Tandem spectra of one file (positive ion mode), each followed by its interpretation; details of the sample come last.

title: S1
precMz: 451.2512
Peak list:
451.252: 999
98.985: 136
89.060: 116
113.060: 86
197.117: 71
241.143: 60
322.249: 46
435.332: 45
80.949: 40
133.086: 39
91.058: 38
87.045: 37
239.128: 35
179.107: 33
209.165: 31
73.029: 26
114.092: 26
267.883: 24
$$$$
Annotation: Small ions: 114.092 C6H12NO+, 113.060 C6H9O2+, 89.060 C4H9O2+, 87.045 C4H7O2+, 73.029 C3H5O2+. No confident formula. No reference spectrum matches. Retention 208 s.

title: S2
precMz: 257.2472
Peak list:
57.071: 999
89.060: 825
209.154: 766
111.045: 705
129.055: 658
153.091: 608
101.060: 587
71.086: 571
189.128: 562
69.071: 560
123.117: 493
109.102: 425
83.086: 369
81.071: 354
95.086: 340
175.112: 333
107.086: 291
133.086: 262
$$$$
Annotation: Small ions: 101.060 C5H9O2+, 89.060 C4H9O2+, 83.086 C6H11+, 71.086 C5H11+, 69.071 C5H9+. No confident formula. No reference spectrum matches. Retention 212 s.

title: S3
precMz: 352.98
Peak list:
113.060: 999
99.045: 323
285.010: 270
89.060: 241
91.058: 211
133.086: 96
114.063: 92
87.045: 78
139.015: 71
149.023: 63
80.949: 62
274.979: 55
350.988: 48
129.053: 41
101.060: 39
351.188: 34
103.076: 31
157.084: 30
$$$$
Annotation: Small ions: 113.060 C6H9O2+, 99.045 C5H7O2+, 89.060 C4H9O2+, 87.045 C4H7O2+. No confident formula. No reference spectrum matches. Retention 212 s.

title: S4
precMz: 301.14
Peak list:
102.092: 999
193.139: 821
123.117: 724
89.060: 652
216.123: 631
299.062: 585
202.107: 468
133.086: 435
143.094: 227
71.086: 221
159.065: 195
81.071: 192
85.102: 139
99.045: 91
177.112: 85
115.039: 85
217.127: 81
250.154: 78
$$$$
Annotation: Small ions: 123.117 C9H15+, 115.039 C5H7O3+, 102.092 C5H12NO+, 99.045 C5H7O2+, 89.060 C4H9O2+, 85.102 C6H13+, 81.071 C6H9+, 71.086 C5H11+. No confident formula. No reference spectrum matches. Retention 211 s.

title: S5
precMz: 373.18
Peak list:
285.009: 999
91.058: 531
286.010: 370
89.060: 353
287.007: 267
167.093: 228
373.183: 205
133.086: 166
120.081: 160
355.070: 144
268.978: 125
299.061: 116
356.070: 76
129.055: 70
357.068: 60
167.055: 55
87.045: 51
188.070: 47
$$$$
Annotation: Small ions: 120.081 C8H10N+, 89.060 C4H9O2+, 87.045 C4H7O2+. No confident formula. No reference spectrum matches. Retention 211 s.

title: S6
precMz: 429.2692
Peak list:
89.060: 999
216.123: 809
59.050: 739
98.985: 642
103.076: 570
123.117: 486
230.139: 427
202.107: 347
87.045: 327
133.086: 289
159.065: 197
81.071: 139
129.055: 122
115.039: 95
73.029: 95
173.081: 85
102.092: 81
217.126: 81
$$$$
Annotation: Small ions: 129.055 C6H9O3+, 123.117 C9H15+, 115.039 C5H7O3+, 103.076 C5H11O2+, 102.092 C5H12NO+, 89.060 C4H9O2+, 87.045 C4H7O2+, 81.071 C6H9+, 73.029 C3H5O2+, 59.050 C3H7O+. No confident formula. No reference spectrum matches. Retention 207 s.

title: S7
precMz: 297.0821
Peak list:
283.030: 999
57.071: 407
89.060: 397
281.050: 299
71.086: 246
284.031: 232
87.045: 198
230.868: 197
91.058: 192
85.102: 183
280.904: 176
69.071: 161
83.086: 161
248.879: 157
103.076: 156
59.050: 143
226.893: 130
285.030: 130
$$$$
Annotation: Small ions: 103.076 C5H11O2+, 89.060 C4H9O2+, 87.045 C4H7O2+, 85.102 C6H13+, 83.086 C6H11+, 71.086 C5H11+, 69.071 C5H9+, 59.050 C3H7O+, 57.071 C4H9+. No confident formula. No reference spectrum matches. Retention 209 s.

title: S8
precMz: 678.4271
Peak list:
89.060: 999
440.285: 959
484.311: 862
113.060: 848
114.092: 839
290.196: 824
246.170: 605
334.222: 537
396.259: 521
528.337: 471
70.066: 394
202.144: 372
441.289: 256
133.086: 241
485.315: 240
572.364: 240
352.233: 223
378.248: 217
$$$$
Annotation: Small ions: 114.092 C6H12NO+, 113.060 C6H9O2+, 89.060 C4H9O2+, 70.066 C4H8N+. No confident formula. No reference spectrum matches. Retention 207 s.

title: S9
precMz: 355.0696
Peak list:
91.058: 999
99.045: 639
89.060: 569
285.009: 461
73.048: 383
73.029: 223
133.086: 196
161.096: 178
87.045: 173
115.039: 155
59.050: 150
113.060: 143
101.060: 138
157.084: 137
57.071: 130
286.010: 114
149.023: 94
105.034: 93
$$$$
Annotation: Small ions: 115.039 C5H7O3+, 113.060 C6H9O2+, 101.060 C5H9O2+, 99.045 C5H7O2+, 89.060 C4H9O2+, 87.045 C4H7O2+, 73.029 C3H5O2+, 59.050 C3H7O+, 57.071 C4H9+. No confident formula. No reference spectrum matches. Retention 207 s.

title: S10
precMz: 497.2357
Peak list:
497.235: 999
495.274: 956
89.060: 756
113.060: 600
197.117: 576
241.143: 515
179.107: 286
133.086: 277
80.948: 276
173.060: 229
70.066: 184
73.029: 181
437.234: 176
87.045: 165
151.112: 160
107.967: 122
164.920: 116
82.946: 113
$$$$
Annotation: Small ions: 113.060 C6H9O2+, 89.060 C4H9O2+, 87.045 C4H7O2+, 73.029 C3H5O2+, 70.066 C4H8N+. No confident formula. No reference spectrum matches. Retention 210 s.

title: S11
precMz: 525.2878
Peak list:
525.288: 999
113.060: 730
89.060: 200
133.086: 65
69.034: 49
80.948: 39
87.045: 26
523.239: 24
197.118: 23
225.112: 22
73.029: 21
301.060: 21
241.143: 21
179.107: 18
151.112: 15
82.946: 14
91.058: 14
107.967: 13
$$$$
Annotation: Small ions: 113.060 C6H9O2+, 89.060 C4H9O2+, 69.034 C4H5O+. No confident formula. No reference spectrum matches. Retention 208 s.

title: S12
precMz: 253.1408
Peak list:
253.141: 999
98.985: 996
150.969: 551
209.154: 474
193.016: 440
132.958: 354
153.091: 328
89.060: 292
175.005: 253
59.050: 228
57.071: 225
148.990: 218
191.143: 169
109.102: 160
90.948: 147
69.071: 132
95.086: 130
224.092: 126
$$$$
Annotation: Small ions: 109.102 C8H13+, 95.086 C7H11+, 89.060 C4H9O2+, 69.071 C5H9+, 59.050 C3H7O+, 57.071 C4H9+. No confident formula. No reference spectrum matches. Retention 208 s.

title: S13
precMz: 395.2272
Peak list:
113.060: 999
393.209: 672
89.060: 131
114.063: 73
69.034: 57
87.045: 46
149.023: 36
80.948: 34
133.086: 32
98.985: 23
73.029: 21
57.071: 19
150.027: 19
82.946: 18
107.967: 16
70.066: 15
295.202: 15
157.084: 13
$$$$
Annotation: Small ions: 113.060 C6H9O2+, 89.060 C4H9O2+, 69.034 C4H5O+. No confident formula. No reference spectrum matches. Retention 207 s.

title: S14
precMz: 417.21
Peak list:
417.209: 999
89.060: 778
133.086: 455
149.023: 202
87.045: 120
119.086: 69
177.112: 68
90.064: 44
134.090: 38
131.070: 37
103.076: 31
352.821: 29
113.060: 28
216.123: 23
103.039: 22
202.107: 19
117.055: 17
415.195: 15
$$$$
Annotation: Small ions: 119.086 C9H11+, 89.060 C4H9O2+, 87.045 C4H7O2+. No confident formula. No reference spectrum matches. Retention 209 s.

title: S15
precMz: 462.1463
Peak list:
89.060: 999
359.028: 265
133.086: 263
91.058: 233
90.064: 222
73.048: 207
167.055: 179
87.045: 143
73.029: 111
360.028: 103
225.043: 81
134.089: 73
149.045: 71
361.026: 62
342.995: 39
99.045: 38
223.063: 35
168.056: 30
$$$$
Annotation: Likely siloxane background ion. Confidence 0.95. Retention 211 s.

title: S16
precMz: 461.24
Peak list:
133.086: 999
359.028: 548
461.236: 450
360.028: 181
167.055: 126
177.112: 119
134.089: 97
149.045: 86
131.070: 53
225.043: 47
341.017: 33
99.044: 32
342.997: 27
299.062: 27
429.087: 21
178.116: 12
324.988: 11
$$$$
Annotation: Likely siloxane background ion. Confidence 0.95. Retention 209 s.

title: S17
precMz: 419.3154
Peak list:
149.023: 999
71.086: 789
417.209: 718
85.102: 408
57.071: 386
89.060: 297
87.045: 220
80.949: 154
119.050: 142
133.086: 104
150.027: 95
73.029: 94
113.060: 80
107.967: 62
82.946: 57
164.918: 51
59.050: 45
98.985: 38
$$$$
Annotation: Small ions: 113.060 C6H9O2+, 89.060 C4H9O2+, 87.045 C4H7O2+, 85.102 C6H13+, 73.029 C3H5O2+, 71.086 C5H11+. No confident formula. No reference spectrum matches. Retention 213 s.

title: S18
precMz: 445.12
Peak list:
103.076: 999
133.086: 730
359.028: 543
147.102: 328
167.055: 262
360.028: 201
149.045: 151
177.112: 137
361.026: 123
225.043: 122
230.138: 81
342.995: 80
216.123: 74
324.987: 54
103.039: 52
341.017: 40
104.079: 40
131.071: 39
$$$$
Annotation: Likely metal adduct ion. Confidence 0.63. Retention 209 s.

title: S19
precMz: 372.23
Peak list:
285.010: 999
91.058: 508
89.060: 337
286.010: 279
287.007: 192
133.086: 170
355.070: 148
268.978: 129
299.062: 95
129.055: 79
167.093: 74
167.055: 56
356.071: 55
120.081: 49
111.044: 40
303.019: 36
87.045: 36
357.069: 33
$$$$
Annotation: Small ions: 129.055 C6H9O3+, 89.060 C4H9O2+. No confident formula. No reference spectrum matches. Retention 213 s.

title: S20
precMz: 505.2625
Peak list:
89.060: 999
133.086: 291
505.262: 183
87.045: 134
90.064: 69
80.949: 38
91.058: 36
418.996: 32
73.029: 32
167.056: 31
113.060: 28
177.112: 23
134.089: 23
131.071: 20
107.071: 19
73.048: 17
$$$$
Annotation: Small ions: 89.060 C4H9O2+, 87.045 C4H7O2+. No confident formula. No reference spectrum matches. Retention 212 s.

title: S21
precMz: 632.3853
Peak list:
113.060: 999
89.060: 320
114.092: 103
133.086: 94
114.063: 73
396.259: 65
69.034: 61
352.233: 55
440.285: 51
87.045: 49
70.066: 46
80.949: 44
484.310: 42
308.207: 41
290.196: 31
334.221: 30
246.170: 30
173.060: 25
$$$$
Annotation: Small ions: 114.092 C6H12NO+, 113.060 C6H9O2+, 89.060 C4H9O2+, 69.034 C4H5O+. No confident formula. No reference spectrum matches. Retention 210 s.

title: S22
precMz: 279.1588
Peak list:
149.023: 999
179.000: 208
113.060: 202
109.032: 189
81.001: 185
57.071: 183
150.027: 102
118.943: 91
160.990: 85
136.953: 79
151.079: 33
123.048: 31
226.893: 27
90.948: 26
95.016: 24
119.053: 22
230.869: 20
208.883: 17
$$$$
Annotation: Small ions: 113.060 C6H9O2+, 57.071 C4H9+. No confident formula. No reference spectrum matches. Retention 209 s.

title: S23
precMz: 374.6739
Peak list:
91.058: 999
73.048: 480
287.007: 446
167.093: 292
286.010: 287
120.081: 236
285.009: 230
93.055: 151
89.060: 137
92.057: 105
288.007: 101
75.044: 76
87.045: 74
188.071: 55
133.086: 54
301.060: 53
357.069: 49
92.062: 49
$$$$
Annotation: Small ions: 120.081 C8H10N+, 93.055 C3H9O3+, 89.060 C4H9O2+, 87.045 C4H7O2+, 75.044 C3H7O2+. No confident formula. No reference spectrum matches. Retention 213 s.

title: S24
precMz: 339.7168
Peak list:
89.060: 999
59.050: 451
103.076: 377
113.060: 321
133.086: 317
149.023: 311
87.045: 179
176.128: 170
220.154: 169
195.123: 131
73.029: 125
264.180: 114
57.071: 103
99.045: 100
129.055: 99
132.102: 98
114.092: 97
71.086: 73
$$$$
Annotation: Small ions: 114.092 C6H12NO+, 113.060 C6H9O2+, 103.076 C5H11O2+, 99.045 C5H7O2+, 89.060 C4H9O2+, 87.045 C4H7O2+, 73.029 C3H5O2+, 71.086 C5H11+, 59.050 C3H7O+. No confident formula. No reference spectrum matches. Retention 211 s.

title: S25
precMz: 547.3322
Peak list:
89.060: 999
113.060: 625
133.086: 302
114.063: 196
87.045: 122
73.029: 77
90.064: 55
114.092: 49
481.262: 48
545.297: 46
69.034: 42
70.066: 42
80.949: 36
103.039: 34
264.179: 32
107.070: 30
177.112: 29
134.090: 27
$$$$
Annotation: Small ions: 113.060 C6H9O2+, 89.060 C4H9O2+, 87.045 C4H7O2+, 73.029 C3H5O2+. No confident formula. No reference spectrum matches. Retention 208 s.

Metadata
Organism or sample type: Entotheonella (enriched from Theonella swinhoei)
Mass spectrometer: Q Exactive
Study design: Extracts of the marine sponge Theonella swinhoei (yellow chemotype) were compared with extracts of Entotheonella-enriched cell fractions obtained by differential centrifugation. The aim was to show which sponge natural products are associated with the Entotheonella symbiont.
Data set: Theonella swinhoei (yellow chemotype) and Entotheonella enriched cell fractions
